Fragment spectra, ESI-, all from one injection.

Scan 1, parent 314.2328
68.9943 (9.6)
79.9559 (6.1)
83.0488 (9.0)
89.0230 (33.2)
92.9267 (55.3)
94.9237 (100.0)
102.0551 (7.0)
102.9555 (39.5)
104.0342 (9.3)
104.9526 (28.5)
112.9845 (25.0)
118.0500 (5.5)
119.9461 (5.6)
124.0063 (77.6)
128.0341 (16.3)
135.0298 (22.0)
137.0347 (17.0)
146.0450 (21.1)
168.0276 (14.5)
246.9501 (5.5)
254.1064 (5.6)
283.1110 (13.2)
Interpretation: Tentative composition C17H32NO4-. Much of the strong signal is not assigned to this ion. It comes off at 0.6 min. CE 35.

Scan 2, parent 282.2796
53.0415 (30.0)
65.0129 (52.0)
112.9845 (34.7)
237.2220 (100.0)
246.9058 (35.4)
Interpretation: Composition C18H36NO-; not identified further. It comes off at 1.2 min. CE 35.

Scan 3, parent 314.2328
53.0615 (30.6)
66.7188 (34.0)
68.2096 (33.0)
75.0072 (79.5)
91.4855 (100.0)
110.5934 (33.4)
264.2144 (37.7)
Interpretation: Tentative composition C17H32NO4-. Much of the strong signal is not assigned to this ion. It comes off at 1.1 min. CE 35.

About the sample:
Source: Homo sapiens
Mass spectrometer: Thermo LTQ XL
Material: lung tissue
This injection: chromatography: Reversed phase; ACQUITY UPLC BEH C18 (50 x 2.1mm,1.7um)
Title: Tissue Lipidomic Profiling for Detection of Non-Small Cell Lung Cancer
